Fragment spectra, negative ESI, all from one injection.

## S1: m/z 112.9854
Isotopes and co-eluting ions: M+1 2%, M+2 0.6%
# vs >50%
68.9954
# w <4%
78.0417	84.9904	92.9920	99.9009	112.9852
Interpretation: [M-H]- of C2HF3O2; best candidate, uncertain: Trifluoroacetic acid, O=C(O)C(F)(F)F. RT 198 s. Energy setting: 35.
Annotated peaks: 68.9954 CF3- (CO2 lost); 112.9852 precursor
Chance of each structure for C2HF3O2 [M-H]-: Trifluoroacetic acid, O=C(O)C(F)(F)F 58%; other 42%

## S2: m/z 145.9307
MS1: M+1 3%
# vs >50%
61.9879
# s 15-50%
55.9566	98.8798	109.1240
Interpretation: Likely inorganic or metal-containing ion. RT 193 s. Energy setting: 35.

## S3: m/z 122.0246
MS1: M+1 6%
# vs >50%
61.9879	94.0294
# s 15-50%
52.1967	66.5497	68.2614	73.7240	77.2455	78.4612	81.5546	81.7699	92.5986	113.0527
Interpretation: Best ion formula, uncertain: C6H4NO2-. This scan alone may not settle the call. Much of the strong signal is not assigned to this ion. RT 197 s. Energy setting: 35.

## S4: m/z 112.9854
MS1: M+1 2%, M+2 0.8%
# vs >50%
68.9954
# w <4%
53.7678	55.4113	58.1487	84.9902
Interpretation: [M-H]- of C2HF3O2, probably Trifluoroacetic acid, O=C(O)C(F)(F)F. Likely class: Carboxylic acids and derivatives. RT 191 s. Energy setting: 35.
Annotated peaks: 68.9954 CF3- (CO2 lost)
Chance of each structure for C2HF3O2 [M-H]-: Trifluoroacetic acid, O=C(O)C(F)(F)F 81%; other 19%

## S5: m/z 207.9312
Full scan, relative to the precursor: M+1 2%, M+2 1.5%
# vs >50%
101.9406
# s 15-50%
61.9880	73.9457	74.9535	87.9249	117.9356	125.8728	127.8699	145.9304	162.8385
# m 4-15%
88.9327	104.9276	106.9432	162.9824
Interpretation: Likely inorganic or metal-containing ion. RT 195 s. Energy setting: 35.

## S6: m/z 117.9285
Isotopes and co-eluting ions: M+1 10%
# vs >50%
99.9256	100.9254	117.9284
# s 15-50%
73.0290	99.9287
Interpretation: Likely inorganic or metal-containing ion. RT 194 s. Energy setting: 35.

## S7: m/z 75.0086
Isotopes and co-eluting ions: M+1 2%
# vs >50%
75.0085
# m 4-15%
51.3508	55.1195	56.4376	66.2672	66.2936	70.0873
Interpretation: The ion is C2H3O3-. This scan alone may not settle the call. RT 195 s. Energy setting: 35.

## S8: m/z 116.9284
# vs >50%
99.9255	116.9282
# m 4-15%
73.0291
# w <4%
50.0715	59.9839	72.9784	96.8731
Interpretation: Likely inorganic or metal-containing ion. RT 193 s. Energy setting: 35.

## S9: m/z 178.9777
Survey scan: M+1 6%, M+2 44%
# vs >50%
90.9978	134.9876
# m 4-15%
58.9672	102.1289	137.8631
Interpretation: Losses from the precursor: CO2 to 134.9876. Formula: undetermined. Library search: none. RT 197 s. Energy setting: 35.

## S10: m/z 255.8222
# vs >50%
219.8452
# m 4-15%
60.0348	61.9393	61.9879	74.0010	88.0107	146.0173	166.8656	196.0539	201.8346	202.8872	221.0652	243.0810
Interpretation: Likely inorganic or metal-containing ion. This scan alone may not settle the call. RT 197 s. Energy setting: 35.

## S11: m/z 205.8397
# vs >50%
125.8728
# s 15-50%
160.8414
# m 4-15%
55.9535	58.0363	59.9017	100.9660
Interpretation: Likely inorganic or metal-containing ion. This scan alone may not settle the call. RT 195 s. Energy setting: 35.

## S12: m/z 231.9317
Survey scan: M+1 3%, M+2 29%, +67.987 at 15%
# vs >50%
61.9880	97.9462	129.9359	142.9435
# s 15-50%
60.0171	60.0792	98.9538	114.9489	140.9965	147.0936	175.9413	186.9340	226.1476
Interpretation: Likely inorganic or metal-containing ion. RT 198 s. Energy setting: 35.

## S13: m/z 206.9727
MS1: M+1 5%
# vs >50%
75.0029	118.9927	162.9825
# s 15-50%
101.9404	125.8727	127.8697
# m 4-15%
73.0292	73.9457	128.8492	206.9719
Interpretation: Likely inorganic or metal-containing ion. RT 193 s. Energy setting: 35.

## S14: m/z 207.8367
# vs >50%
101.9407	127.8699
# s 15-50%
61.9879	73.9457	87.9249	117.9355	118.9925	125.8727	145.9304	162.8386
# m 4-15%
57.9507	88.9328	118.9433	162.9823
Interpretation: Likely inorganic or metal-containing ion. The spectrum may be mixed. RT 197 s. Energy setting: 35.

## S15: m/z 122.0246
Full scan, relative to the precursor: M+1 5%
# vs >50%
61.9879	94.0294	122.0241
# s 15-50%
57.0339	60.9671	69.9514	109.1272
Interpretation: Best ion formula, uncertain: C6H4NO2-. This scan alone may not settle the call. Much of the strong signal is not assigned to this ion. RT 191 s. Energy setting: 35.

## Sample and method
Source: Vibrio cholerae
MS platform: Thermo Fusion Orbitrap
Study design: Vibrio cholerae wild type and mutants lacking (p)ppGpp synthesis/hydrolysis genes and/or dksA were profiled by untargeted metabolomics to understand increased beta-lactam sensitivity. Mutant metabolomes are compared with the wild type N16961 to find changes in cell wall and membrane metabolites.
Sample: material: bacterial cells; method: rp neg; strain: N16961 background; sample source: Bacterial origin; factor: mutanat
Data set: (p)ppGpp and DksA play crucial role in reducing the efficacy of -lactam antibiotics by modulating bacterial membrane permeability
